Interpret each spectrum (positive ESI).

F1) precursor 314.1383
strong (>30%): 268.097 [C16H14NO3+ (loss of C2H6O)] 286.107 [C16H16NO4+ (loss of C2H4)]
medium (5-30%): 149.060 [C9H9O2+] 269.100 287.110
Interpretation: [M+H]+ of C18H19NO4, probably Coumarin 314, CCOC(=O)c1cc2cc3c4c(c2oc1=O)CCCN4CCC3. Class: Coumarins and derivatives. Eluted at 353 s.
Chance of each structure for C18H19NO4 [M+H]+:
- Coumarin 314, CCOC(=O)c1cc2cc3c4c(c2oc1=O)CCCN4CCC3, p=0.79
- something else, p=0.21

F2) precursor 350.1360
strong (>30%): 308.089 [C16H15NNaO4+ (loss of C3H6)] 350.136 [C19H21NNaO4+ precursor]
weak (<5%): 68.077 107.085 [C8H11+] 207.787 309.091
Interpretation: Tentative composition C19H21NNaO4+. A better scan would help confirm this. Eluted at 354 s.

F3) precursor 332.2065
strong (>30%): 149.060 [C9H9O2+] 233.132 292.170
medium (5-30%): 72.044 [C3H6NO+] 91.054 [C7H7+] 105.034 [C7H5O+] 105.070 [C8H9+] 117.070 [C9H9+]
Interpretation: Tentative composition C16H30NO6+. This spectrum alone may not be enough to confirm it. Eluted at 355 s.

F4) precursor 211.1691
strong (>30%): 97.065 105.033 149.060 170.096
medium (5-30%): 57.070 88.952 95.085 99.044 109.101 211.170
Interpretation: C13H23O2+; most likely C13H22O2 as [M+H]+. No structure assigned. Eluted at 355 s.

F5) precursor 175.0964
strong (>30%): 87.044 [C4H7O2+ (loss of C4H8O2)] 175.097 [C8H15O4+ precursor]
medium (5-30%): 83.086 [C6H11+ (loss of C2H4O4)] 88.021 118.086 119.085 130.032 135.003 135.044 139.075 [C8H11O2+ (loss of 2 H2O)]
Interpretation: C8H15O4+; most likely C8H14O4 as [M+H]+. No structure assigned. Eluted at 355 s.

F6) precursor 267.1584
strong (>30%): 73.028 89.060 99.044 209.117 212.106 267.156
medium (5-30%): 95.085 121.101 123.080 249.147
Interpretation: Neutral losses: H2O to 249.147, C6H10O4 to 121.101. Formula candidates: C15H23O4+ 0.88. Assuming C15H23O4+: main product ions: 249.147 C15H21O3+, 209.117 C12H17O3+, 123.080 C8H11O+, 121.101 C9H13+, 99.044 C5H7O2+, 95.085 C7H11+, 73.028 C3H5O2+. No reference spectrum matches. Eluted at 356 s.

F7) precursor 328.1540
strong (>30%): 89.059 133.086 268.097 [C16H14NO3+ (loss of C3H8O)] 268.263 282.112 [C17H16NO3+ (loss of C2H6O)] 286.108 [C16H16NO4+ (loss of C3H6)] 300.086
medium (5-30%): 98.984 177.111 300.120
Interpretation: Tentative composition C19H22NO4+. This ion alone may not settle the call. Eluted at 356 s.

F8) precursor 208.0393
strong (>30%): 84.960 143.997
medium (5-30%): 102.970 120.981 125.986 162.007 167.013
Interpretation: Likely calcium adduct ion: CaC7H10N3O2+. Eluted at 357 s.

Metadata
Instrument: Q Exactive
Run type: standard
Method: C18 positive ESI Q Exactive Plus
Study: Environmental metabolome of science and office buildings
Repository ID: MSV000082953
